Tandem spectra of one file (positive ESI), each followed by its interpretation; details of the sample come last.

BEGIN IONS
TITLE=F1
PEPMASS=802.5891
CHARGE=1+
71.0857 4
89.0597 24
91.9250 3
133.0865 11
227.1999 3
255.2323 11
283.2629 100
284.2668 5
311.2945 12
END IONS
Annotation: Likely CCCCCCCCCCCCCCCC(=O)OCCOCCOCCOCCOCCOCCOCCOCCOCCOCCOCCOCCO or a close isomer (C40H80O14, [M+NH4]+). Confidence 0.70. RT 169 s.
Fragment ions: 89.0597: C4H9O2+ | 133.0865: C6H13O3+ | 255.2323: C16H31O2+ | 283.2629: C18H35O2+ | 311.2945: C20H39O2+
Chance of each structure for C40H80O14 [M+NH4]+: CCCCCCCCCCCCCCCC(=O)OCCOCCOCCOCCOCCOCCOCCOCCOCCOCCOCCOCCO 0.70 | something else 0.30

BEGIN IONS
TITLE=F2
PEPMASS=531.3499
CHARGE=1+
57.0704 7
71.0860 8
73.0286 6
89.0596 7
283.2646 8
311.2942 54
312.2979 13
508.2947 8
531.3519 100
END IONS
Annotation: Ranked ion formulas (unconfirmed): C32H51O4S+, score 0.28; C28H51O9+, score 0.15. RT 157 s.

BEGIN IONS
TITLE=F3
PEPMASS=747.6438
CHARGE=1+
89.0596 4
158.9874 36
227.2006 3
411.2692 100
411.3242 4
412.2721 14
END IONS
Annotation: Tentative composition C42H87N2O8+. Confidence 0.51. RT 161 s.
Fragment ions: 411.2692: C18H39N2O8+

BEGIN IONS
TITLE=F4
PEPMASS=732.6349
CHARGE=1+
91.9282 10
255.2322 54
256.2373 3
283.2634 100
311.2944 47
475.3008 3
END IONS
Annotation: Tentative composition C42H86NO8+. Confidence 0.66. RT 180 s.
Fragment ions: 255.2322: C16H31O2+ | 283.2634: C18H35O2+ | 311.2944: C20H39O2+
Chance of each structure for C42H82O8 [M+NH4]+: CCCCCCCCCCCCCCCC(=O)OCCOCCOCCOCCOCCOC(=O)CCCCCCCCCCCCCCC 0.30 | CCCCCCCCCCCCCCCCCC(=O)OCCOCCOCCOCCOCCOC(=O)CCCCCCCCCCCCC (in silico) 0.03 | something else 0.67

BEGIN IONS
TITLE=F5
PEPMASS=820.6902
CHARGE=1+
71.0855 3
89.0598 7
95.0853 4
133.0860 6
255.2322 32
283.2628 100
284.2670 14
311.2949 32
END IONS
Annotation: Tentative composition C46H94NO10+. Confidence 0.70. RT 151 s.
Fragment ions: 255.2322: C16H31O2+ | 283.2628: C18H35O2+ | 311.2949: C20H39O2+
Chance of each structure for C46H90O10 [M+NH4]+: CCCCCCCCCCCCCCCC(=O)OCCOCCOCCOCCOCCOCCOCCOC(=O)CCCCCCCCCCCCCCC 0.33 | something else 0.67

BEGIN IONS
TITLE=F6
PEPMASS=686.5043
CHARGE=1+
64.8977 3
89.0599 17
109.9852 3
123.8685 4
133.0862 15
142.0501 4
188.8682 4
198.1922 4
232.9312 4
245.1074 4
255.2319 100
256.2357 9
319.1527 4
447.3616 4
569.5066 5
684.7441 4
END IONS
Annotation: Tentatively CCCCCCCCCCCCCC(=O)OCCOCCOCCOCCOCCOCCOCCOCCOCCOCCO or a related isomer (C34H68O12, [M+NH4]+). Class: Fatty Acyls. Confidence 0.52. RT 163 s.
Fragment ions: 89.0599: C4H9O2+ | 133.0862: C6H13O3+ | 255.2319: C16H31O2+
Chance of each structure for C34H68O12 [M+NH4]+: CCCCCCCCCCCCCC(=O)OCCOCCOCCOCCOCCOCCOCCOCCOCCOCCO 0.36 | something else 0.64

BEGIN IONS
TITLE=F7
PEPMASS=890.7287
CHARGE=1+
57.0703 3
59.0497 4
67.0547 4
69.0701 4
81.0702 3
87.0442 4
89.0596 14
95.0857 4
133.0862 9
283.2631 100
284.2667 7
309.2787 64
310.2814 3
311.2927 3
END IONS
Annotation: Tentative composition C50H100NO11+. Confidence 0.71. RT 158 s.
Fragment ions: 69.0701: C5H9+ | 283.2631: C18H35O2+ | 309.2787: C20H37O2+
Chance of each structure for C50H96O11 [M+NH4]+: CCCCCCCCC=CCCCCCCCC(=O)OCCOCCOCCOCCOCCOCCOCCOCCOC(=O)CCCCCCCCCCCCCCC (in silico) 0.20 | something else 0.80

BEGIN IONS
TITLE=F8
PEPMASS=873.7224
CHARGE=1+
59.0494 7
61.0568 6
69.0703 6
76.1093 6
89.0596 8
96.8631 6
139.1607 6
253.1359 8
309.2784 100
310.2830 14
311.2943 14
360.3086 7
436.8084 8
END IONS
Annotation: Not annotated. RT 174 s.

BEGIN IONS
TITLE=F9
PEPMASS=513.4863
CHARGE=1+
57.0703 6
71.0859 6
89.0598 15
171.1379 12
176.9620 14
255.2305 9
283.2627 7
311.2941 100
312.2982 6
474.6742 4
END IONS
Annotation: Tentative composition C32H65O4+. Confidence 0.86. RT 159 s.
Fragment ions: 57.0703: C4H9+ | 71.0859: C5H11+ | 171.1379: C10H19O2+ | 283.2627: C18H35O2+ | 311.2941: C20H39O2+

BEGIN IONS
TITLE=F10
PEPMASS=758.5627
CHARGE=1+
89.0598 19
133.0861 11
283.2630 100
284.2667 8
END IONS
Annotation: Tentatively CCCCCCCCCCCCCCCC(=O)OCCOCCOCCOCCOCCOCCOCCOCCOCCOCCOCCO or a related isomer (C38H76O13, [M+NH4]+). Confidence 0.67. RT 169 s.
Fragment ions: 89.0598: C4H9O2+ | 133.0861: C6H13O3+ | 283.2630: C18H35O2+
Chance of each structure for C38H76O13 [M+NH4]+: CCCCCCCCCCCCCCCC(=O)OCCOCCOCCOCCOCCOCCOCCOCCOCCOCCOCCO 0.67 | something else 0.33

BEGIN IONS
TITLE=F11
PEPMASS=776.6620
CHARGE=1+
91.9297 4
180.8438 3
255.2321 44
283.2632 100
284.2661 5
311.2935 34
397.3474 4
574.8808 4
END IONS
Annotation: Tentative composition C44H90NO9+. Confidence 0.66. RT 168 s.
Fragment ions: 255.2321: C16H31O2+ | 283.2632: C18H35O2+ | 311.2935: C20H39O2+
Chance of each structure for C44H86O9 [M+NH4]+: CCCCCCCCCCCCCCCC(=O)OCCOCCOCCOCCOCCOCCOC(=O)CCCCCCCCCCCCCCC 0.30 | something else 0.70

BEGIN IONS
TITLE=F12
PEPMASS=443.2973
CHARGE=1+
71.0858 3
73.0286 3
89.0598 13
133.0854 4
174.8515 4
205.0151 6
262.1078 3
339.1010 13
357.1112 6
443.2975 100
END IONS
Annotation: Tentatively 3,6,9,12,15-Pentaoxaheptacosanoicacid, CCCCCCCCCCCCOCCOCCOCCOCCOCC(=O)O or a related isomer (C22H44O7, [M+Na]+). RT 157 s.

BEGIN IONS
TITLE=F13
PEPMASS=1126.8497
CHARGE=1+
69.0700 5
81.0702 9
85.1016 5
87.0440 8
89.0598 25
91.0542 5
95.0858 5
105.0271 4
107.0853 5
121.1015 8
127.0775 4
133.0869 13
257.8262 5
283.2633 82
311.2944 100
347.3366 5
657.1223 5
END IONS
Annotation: Unknown. RT 160 s.

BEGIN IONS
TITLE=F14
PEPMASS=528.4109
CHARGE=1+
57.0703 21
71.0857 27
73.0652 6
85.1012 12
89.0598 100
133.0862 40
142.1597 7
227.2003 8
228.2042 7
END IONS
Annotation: Tentatively CCCCCCCCCCOCCOCCOCCOCCOCCOCCOCCOCCO or a related isomer (C26H54O9, [M+NH4]+). Class: Organooxygen compounds. Confidence 0.69. RT 152 s.
Fragment ions: 57.0703: C4H9+ | 71.0857: C5H11+ | 73.0652: C4H9O+ | 85.1012: C6H13+ | 89.0598: C4H9O2+ | 133.0862: C6H13O3+ | 227.2003: C14H27O2+
Chance of each structure for C26H54O9 [M+NH4]+: CCCCCCCCCCOCCOCCOCCOCCOCCOCCOCCOCCO 0.69 | something else 0.31

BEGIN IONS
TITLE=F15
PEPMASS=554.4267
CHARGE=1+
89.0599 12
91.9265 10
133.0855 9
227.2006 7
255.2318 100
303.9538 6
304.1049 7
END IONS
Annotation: Likely CCCCCCCCCCCCCC(=O)OCCOCCOCCOCCOCCOCCOCCO or a close isomer (C28H56O9, [M+NH4]+). Class: Fatty Acyls. Confidence 0.71. RT 164 s.
Fragment ions: 89.0599: C4H9O2+ | 133.0855: C6H13O3+ | 227.2006: C14H27O2+ | 255.2318: C16H31O2+
Chance of each structure for C28H56O9 [M+NH4]+: CCCCCCCCCCCCCC(=O)OCCOCCOCCOCCOCCOCCOCCO 0.71 | something else 0.29

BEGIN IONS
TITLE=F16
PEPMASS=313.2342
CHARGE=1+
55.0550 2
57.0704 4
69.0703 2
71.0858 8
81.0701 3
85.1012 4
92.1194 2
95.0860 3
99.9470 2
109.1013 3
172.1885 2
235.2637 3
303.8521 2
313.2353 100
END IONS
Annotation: Not annotated. RT 154 s.

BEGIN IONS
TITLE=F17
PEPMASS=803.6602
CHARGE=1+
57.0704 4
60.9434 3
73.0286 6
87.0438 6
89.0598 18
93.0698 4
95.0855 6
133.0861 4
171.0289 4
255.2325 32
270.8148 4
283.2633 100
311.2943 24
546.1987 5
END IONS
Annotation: No annotation. RT 159 s.

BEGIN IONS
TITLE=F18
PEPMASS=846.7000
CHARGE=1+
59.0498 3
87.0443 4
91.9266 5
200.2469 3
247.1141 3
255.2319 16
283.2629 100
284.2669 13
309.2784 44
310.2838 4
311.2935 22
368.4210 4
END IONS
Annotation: C48H96NO10+; most likely C48H92O10 as [M+NH4]+. No structure assigned. Confidence 0.88. RT 164 s.
Fragment ions: 255.2319: C16H31O2+ | 283.2629: C18H35O2+ | 309.2784: C20H37O2+ | 311.2935: C20H39O2+
Chance of each structure for C48H92O10 [M+NH4]+: CCCCCCCCC=CCCCCCCCC(=O)OCCOCCOCCOCCOCCOCCOCCOC(=O)CCCCCCCCCCCCCCC (in silico) 0.22 | something else 0.78

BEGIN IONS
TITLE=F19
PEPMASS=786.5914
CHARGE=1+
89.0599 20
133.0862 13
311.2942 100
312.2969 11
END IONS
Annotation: Tentatively CCCCCCCCCCCCCCCCCC(=O)OCCOCCOCCOCCOCCOCCOCCOCCOCCOCCOCCO or a related isomer (C40H80O13, [M+NH4]+). Confidence 0.67. RT 176 s.
Fragment ions: 89.0599: C4H9O2+ | 133.0862: C6H13O3+ | 311.2942: C20H39O2+
Chance of each structure for C40H80O13 [M+NH4]+: CCCCCCCCCCCCCCCCCC(=O)OCCOCCOCCOCCOCCOCCOCCOCCOCCOCCOCCO 0.67 | something else 0.33

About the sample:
Acquired on: Q Exactive
Method: C18 RP-UHPLC Q Exactive positive
Run type: blank
Title: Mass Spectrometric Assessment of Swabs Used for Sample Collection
Tags: Swab, metabolomics, GNPS, feces
